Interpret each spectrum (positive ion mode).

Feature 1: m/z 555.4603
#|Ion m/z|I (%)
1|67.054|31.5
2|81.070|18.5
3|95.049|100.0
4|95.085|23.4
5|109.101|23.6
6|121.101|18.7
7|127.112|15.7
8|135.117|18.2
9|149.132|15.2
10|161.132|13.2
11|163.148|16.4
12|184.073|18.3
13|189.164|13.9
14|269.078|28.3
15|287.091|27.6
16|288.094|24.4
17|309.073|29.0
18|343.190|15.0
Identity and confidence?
Small ions: 163.148 C12H19+, 161.132 C12H17+, 149.132 C11H17+, 135.117 C10H15+, 127.112 C8H15O+, 121.101 C9H13+, 109.101 C8H13+, 95.085 C7H11+, 95.049 C6H7O+, 81.070 C6H9+, 67.054 C5H7+. Formula candidates: C33H63O6+ (score 0.45, explains 79%). Observed at 348 s.

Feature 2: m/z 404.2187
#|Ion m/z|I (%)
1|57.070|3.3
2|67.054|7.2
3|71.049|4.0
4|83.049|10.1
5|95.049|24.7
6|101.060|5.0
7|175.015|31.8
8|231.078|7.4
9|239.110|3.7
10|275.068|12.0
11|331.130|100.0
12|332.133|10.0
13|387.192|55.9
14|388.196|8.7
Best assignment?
Likely metal adduct ion. Observed at 339 s.

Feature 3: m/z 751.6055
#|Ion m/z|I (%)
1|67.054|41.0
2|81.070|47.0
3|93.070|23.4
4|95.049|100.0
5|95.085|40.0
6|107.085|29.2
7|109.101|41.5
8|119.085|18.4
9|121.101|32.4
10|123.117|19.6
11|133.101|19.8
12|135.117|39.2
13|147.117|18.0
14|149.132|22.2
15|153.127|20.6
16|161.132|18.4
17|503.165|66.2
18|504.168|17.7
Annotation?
Small ions: 161.132 C12H17+, 153.127 C10H17O+, 149.132 C11H17+, 147.117 C11H15+, 135.117 C10H15+, 133.101 C10H13+, 123.117 C9H15+, 121.101 C9H13+, 119.085 C9H11+, 109.101 C8H13+, 107.085 C8H11+, 95.085 C7H11+, 95.049 C6H7O+, 93.070 C7H9+, 81.070 C6H9+, 67.054 C5H7+. Observed at 371 s.

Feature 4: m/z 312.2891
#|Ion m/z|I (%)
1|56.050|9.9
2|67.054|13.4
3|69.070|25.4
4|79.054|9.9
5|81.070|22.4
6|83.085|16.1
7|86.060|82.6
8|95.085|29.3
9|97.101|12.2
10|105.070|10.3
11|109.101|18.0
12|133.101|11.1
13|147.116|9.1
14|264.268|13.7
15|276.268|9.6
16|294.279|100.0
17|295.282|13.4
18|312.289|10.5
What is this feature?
Tentatively the lipid SPB 19:2;O2 (C19H37NO2, [M+H]+). Observed at 366 s.
Peak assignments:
- m/z 56.050 C3H6N+
- m/z 67.054 C5H7+
- m/z 69.070 C5H9+
- m/z 79.054 C6H7+
- m/z 81.070 C6H9+
- m/z 83.085 C6H11+
- m/z 86.060 C4H8NO+
- m/z 95.085 C7H11+
- m/z 97.101 C7H13+
- m/z 105.070 C8H9+
- m/z 109.101 C8H13+
- m/z 133.101 C10H13+
- m/z 147.116 C11H15+
- m/z 264.268 C18H34N+
- m/z 276.268 C19H34N+
- m/z 294.279 C19H36NO+
- m/z 312.289 precursor

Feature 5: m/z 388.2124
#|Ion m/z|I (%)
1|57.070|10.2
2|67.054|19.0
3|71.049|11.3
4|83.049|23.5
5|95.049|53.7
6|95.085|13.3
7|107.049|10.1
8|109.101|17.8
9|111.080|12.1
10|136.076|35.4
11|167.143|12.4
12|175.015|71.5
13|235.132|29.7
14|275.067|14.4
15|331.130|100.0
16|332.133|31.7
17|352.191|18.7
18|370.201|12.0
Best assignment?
Ion formula C22H30NO5+; adduct and structure open. A better scan would help confirm this. Observed at 355 s.
Peak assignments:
- m/z 57.070 C4H9+
- m/z 67.054 C5H7+
- m/z 71.049 C4H7O+
- m/z 83.049 C5H7O+
- m/z 95.049 C6H7O+
- m/z 95.085 C7H11+
- m/z 107.049 C7H7O+
- m/z 109.101 C8H13+
- m/z 111.080 C7H11O+
- m/z 136.076 C8H10NO+
- m/z 167.143 C11H19O+
- m/z 235.132 C14H19O3+
- m/z 352.191 C22H26NO3+
- m/z 370.201 C22H28NO4+

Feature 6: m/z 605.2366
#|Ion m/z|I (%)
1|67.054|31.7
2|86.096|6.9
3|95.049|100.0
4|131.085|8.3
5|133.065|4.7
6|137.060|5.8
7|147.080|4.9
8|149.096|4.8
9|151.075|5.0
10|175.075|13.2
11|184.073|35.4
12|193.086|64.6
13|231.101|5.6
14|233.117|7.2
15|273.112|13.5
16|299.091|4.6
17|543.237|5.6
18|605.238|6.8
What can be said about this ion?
Formula candidates: C34H37O10+ (score 0.87, explains 96%). The first would be C34H36O10 as [M+H]+. Under C34H37O10+: peaks explained: 543.237 C33H35O7+, 299.091 C17H15O5+, 273.112 C16H17O4+, 233.117 C14H17O3+, 231.101 C14H15O3+, 193.086 C11H13O3+, 175.075 C11H11O2+, 151.075 C9H11O2+, 149.096 C10H13O+, 147.080 C10H11O+, 137.060 C8H9O2+, 133.065 C9H9O+, 131.085 C10H11+, 95.049 C6H7O+, 67.054 C5H7+. Observed at 368 s.

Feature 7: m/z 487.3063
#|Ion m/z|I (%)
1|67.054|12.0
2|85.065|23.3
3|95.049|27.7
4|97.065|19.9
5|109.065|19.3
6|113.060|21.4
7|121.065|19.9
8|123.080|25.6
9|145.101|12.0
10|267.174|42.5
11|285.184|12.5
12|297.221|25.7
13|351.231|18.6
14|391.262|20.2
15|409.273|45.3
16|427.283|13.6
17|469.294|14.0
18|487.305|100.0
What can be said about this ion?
C29H43O6+; most likely C29H42O6 as [M+H]+. No structure assigned. Class: Steroids and steroid derivatives. Observed at 342 s.
Peak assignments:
- m/z 67.054 C5H7+
- m/z 85.065 C5H9O+
- m/z 95.049 C6H7O+
- m/z 97.065 C6H9O+
- m/z 109.065 C7H9O+
- m/z 113.060 C6H9O2+
- m/z 121.065 C8H9O+
- m/z 123.080 C8H11O+
- m/z 145.101 C11H13+
- m/z 267.174 C19H23O+
- m/z 285.184 C19H25O2+
- m/z 297.221 C21H29O+
- m/z 351.231 C24H31O2+
- m/z 391.262 C27H35O2+
- m/z 409.273 C27H37O3+
- m/z 427.283 C27H39O4+
- m/z 469.294 C29H41O5+
- m/z 487.305 precursor

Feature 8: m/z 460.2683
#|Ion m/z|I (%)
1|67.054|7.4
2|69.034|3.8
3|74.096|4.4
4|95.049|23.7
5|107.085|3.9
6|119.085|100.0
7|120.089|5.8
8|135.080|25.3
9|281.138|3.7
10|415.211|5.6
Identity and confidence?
Best ion formula, uncertain: C26H38NO6+. A better scan would help confirm this. Observed at 343 s.
Peak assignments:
- m/z 67.054 C5H7+
- m/z 74.096 C4H12N+
- m/z 95.049 C6H7O+
- m/z 119.085 C9H11+
- m/z 135.080 C9H11O+
- m/z 415.211 C24H31O6+

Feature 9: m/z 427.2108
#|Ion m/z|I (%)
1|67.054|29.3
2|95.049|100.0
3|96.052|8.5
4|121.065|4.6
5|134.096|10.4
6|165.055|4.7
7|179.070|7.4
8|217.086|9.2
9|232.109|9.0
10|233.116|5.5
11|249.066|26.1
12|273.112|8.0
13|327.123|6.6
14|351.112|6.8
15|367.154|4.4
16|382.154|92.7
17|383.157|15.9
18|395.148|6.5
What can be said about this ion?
Best ion formula, uncertain: C25H31O6+. Some main peaks are unassigned, so the spectrum may be mixed. Observed at 347 s.

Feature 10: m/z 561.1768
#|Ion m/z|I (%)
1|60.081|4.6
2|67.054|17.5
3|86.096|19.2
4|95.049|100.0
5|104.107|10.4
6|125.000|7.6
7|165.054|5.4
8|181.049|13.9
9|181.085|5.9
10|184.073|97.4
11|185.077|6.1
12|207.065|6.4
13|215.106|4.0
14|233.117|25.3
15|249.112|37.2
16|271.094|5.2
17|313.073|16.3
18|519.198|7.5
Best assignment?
Small ions: 104.107 C5H14NO+, 95.049 C6H7O+, 86.096 C5H12N+, 67.054 C5H7+. Observed at 349 s.

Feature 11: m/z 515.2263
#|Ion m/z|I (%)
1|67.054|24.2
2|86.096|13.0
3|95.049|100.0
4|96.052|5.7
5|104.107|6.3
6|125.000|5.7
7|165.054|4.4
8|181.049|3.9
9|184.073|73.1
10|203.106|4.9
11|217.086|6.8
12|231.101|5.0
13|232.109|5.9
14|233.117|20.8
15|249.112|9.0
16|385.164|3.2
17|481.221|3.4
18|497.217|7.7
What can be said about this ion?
Small ions: 104.107 C5H14NO+, 95.049 C6H7O+, 86.096 C5H12N+, 67.054 C5H7+. Observed at 360 s.

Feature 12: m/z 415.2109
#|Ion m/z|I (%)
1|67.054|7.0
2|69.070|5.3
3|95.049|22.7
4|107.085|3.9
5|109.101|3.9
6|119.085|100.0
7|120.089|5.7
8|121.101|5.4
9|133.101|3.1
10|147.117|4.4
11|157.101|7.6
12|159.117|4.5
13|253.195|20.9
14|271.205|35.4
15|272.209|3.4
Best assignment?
C24H31O6+; most likely C24H30O6 as [M+H]+. No structure assigned. Observed at 354 s.
Candidates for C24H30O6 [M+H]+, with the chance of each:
- Dimethyldibenzylidene sorbitol, Cc1ccc(C2OC3COC(c4ccc(C)c(C)c4)OC3C(C(O)CO)O2)cc1C (7%)
- Austinoneol, C=C1C2(C)CC3=C(C)C4(C=CC(=O)OC4(C)C)CCC3(C)C1(C(=O)OC)C(=O)C2O (4%)
- something else (89%)
Peak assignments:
- m/z 67.054 C5H7+
- m/z 69.070 C5H9+
- m/z 95.049 C6H7O+
- m/z 119.085 C9H11+
- m/z 121.101 C9H13+
- m/z 147.117 C11H15+
- m/z 157.101 C12H13+
- m/z 159.117 C12H15+
- m/z 253.195 C19H25+
- m/z 271.205 C19H27O+

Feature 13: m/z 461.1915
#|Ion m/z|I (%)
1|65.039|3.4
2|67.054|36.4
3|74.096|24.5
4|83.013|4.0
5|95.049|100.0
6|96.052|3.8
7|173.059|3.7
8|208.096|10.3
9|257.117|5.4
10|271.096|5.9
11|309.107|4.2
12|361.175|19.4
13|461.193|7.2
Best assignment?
Formula candidates: C23H29N2O8+ (score 0.69, explains 94%). The first would be C23H28N2O8 as [M+H]+. Under C23H29N2O8+: assigned ions: 361.175 C19H25N2O5+, 309.107 C14H17N2O6+, 271.096 C16H15O4+, 257.117 C16H17O3+, 208.096 C11H14NO3+, 95.049 C6H7O+, 83.013 C4H3O2+, 74.096 C4H12N+, 67.054 C5H7+. Observed at 340 s.

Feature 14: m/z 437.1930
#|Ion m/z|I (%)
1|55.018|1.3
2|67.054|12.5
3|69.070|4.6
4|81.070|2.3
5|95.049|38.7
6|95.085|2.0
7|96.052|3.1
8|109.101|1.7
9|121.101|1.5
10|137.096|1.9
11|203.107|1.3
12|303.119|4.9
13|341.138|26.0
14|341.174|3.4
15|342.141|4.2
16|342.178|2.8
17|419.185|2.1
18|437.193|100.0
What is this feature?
Best ion formula, uncertain: C24H30NaO6+. Observed at 359 s.
Candidates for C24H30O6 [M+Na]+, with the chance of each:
- Eplerenone, COC(=O)C1CC2=CC(=O)CCC2(C)C23OC2CC2(C)C(CCC24CCC(=O)O4)C13 (34%)
- something else (66%)
Peak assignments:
- m/z 67.054 C5H7+
- m/z 69.070 C5H9+
- m/z 81.070 C6H9+
- m/z 95.049 C6H7O+
- m/z 95.085 C7H11+
- m/z 109.101 C8H13+
- m/z 121.101 C9H13+
- m/z 137.096 C9H13O+
- m/z 303.119 C15H20NaO5+
- m/z 341.138 C20H21O5+
- m/z 341.174 C21H25O4+
- m/z 437.193 precursor

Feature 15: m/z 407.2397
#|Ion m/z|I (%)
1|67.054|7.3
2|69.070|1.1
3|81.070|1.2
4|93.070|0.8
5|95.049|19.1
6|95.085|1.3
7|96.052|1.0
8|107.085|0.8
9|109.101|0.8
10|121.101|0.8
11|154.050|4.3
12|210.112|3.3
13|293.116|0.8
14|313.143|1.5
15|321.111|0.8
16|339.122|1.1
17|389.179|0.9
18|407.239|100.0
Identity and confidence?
C21H36NaO6+; most likely C21H36O6 as [M+Na]+. No structure assigned. A better scan would help confirm this. Observed at 357 s.
Peak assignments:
- m/z 67.054 C5H7+
- m/z 69.070 C5H9+
- m/z 81.070 C6H9+
- m/z 93.070 C7H9+
- m/z 95.049 C6H7O+
- m/z 95.085 C7H11+
- m/z 107.085 C8H11+
- m/z 109.101 C8H13+
- m/z 121.101 C9H13+
- m/z 407.239 precursor

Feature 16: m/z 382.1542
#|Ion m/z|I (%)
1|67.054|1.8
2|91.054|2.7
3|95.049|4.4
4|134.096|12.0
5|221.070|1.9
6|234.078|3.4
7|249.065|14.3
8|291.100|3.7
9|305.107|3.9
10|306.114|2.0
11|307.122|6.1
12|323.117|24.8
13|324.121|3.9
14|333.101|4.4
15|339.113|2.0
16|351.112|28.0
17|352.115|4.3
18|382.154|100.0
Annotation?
[M+H]+ of C24H19N3O2, probably Benzomalvin-A, CN1C(=O)c2ccccc2-n2c(nc3ccccc3c2=O)C1Cc1ccccc1. Class: Pyrimidodiazepines. Observed at 356 s.
Candidates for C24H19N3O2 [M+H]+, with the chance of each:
- Benzomalvin-A, CN1C(=O)c2ccccc2-n2c(nc3ccccc3c2=O)C1Cc1ccccc1 (87%)
- something else (13%)
Peak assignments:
- m/z 67.054 C5H7+
- m/z 91.054 C7H7+ benzyl/tropylium
- m/z 95.049 C6H7O+
- m/z 134.096 C9H12N+
- m/z 221.070 C14H9N2O+
- m/z 234.078 C15H10N2O+•
- m/z 249.065 C15H9N2O2+
- m/z 291.100 C17H13N3O2+•
- m/z 305.107 C22H13N2+
- m/z 307.122 C22H15N2+
- m/z 323.117 C22H15N2O+
- m/z 333.101 C23H13N2O+
- m/z 339.113 C22H15N2O2+
- m/z 351.112 C23H15N2O2+
- m/z 382.154 precursor

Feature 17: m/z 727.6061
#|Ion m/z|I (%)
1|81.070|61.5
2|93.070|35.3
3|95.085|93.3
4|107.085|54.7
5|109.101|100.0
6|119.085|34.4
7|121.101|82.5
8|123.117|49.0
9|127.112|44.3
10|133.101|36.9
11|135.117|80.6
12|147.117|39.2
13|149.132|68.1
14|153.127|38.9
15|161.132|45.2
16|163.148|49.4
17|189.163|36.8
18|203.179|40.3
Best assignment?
Formula candidates: C43H83O8+ (score 0.81, explains 96%). The first would be C43H82O8 as [M+H]+. Under C43H83O8+: main product ions: 203.179 C15H23+, 189.163 C14H21+, 163.148 C12H19+, 161.132 C12H17+, 153.127 C10H17O+, 149.132 C11H17+, 147.117 C11H15+, 135.117 C10H15+, 133.101 C10H13+, 127.112 C8H15O+, 123.117 C9H15+, 121.101 C9H13+, 119.085 C9H11+, 109.101 C8H13+, 107.085 C8H11+, 95.085 C7H11+, 93.070 C7H9+, 81.070 C6H9+. Observed at 350 s.

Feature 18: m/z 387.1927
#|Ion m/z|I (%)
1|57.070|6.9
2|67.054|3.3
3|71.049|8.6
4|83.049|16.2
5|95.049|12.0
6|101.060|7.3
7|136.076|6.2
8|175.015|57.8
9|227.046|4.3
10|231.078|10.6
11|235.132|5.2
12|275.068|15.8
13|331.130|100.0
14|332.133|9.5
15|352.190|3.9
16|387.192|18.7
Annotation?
Best ion formula, uncertain: C21H27N2O5+. Observed at 349 s.

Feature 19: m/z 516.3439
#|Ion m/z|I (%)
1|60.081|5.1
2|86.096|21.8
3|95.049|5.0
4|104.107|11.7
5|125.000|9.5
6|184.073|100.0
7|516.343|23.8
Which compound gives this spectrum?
Best ion formula, uncertain: C27H51NO6P+. Observed at 361 s.
Candidates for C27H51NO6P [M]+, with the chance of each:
- CIML B, CC1CCCCCCCCCCCCCC=CC(OP(=O)(O)OCC[N+](C)(C)C)C=CC=C(O)O1 (18%)
- something else (82%)
Peak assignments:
- m/z 60.081 C3H10N+
- m/z 86.096 C5H12N+
- m/z 95.049 C6H7O+
- m/z 104.107 C5H14NO+
- m/z 125.000 C2H6O4P+
- m/z 184.073 C5H15NO4P+
- m/z 516.343 precursor

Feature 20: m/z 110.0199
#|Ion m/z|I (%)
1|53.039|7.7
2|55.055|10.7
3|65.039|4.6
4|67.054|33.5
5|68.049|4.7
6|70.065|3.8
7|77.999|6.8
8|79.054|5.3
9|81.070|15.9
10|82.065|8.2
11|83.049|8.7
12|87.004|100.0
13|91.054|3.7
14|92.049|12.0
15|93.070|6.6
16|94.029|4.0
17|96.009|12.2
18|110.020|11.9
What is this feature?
Unassigned. Observed at 355 s.

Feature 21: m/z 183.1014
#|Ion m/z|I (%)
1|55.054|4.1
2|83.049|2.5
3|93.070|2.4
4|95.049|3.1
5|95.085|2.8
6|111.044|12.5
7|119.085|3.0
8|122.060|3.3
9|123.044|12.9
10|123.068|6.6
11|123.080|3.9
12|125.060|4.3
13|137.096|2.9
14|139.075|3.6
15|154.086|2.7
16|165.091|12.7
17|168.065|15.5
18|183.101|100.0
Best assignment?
C10H15O3+; most likely C10H14O3 as [M+H]+. No structure assigned. Observed at 349 s.
Peak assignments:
- m/z 55.054 C4H7+
- m/z 83.049 C5H7O+
- m/z 93.070 C7H9+
- m/z 95.049 C6H7O+
- m/z 95.085 C7H11+
- m/z 111.044 C6H7O2+
- m/z 119.085 C9H11+
- m/z 123.044 C7H7O2+
- m/z 123.080 C8H11O+
- m/z 125.060 C7H9O2+
- m/z 137.096 C9H13O+
- m/z 139.075 C8H11O2+
- m/z 165.091 C10H13O2+
- m/z 183.101 precursor

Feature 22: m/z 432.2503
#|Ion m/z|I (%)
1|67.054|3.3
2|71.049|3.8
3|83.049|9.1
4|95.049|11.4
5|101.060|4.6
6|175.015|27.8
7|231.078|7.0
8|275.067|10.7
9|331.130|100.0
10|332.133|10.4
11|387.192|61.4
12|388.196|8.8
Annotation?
Losses from the precursor: C2H7N to 387.192. Small ions: 95.049 C6H7O+, 83.049 C5H7O+. Formula candidates: C21H39NO6P+ (score 0.46, explains 86%). Observed at 337 s.

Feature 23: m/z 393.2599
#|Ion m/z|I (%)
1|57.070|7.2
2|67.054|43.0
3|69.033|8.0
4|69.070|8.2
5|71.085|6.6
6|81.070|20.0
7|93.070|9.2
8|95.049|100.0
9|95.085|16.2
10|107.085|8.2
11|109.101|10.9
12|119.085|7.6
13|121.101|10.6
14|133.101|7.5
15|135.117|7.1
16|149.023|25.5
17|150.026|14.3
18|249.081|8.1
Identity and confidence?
C21H38NaO5+; most likely C21H38O5 as [M+Na]+. No structure assigned. A better scan would help confirm this. Observed at 367 s.
Peak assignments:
- m/z 57.070 C4H9+
- m/z 67.054 C5H7+
- m/z 69.033 C4H5O+
- m/z 69.070 C5H9+
- m/z 71.085 C5H11+
- m/z 81.070 C6H9+
- m/z 93.070 C7H9+
- m/z 95.049 C6H7O+
- m/z 95.085 C7H11+
- m/z 107.085 C8H11+
- m/z 109.101 C8H13+
- m/z 119.085 C9H11+
- m/z 121.101 C9H13+
- m/z 133.101 C10H13+
- m/z 135.117 C10H15+

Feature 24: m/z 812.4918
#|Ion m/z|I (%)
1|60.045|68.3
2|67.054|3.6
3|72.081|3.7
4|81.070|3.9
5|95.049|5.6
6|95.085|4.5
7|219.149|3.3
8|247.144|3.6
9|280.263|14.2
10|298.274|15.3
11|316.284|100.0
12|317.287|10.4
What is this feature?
Small ions: 95.049 C6H7O+, 60.045 C2H6NO+. Observed at 342 s.

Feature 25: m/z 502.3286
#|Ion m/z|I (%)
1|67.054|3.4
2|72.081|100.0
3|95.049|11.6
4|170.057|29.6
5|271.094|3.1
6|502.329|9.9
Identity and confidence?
Best ion formula, uncertain: C26H49NO6P+. Observed at 376 s.
Candidates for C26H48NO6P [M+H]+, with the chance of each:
- CCCCCC#CCC#CCCCCCCCCOCC(COP(=O)(O)OCCN(C)C)OC (36%)
- something else (64%)
Peak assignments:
- m/z 72.081 C4H10N+
- m/z 95.049 C6H7O+
- m/z 170.057 C4H13NO4P+
- m/z 502.329 precursor

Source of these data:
Source given for the study: Alternaria
Instrument: Q Exactive
Preparation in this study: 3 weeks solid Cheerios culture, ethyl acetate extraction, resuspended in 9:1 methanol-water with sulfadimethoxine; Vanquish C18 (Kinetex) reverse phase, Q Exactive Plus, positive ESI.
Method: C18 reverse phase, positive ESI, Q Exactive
Material: fungal culture extract
Time: 3 weeks
Extract: ethyl acetate
Dataset: Chemical and Genetic Fungal Diversity
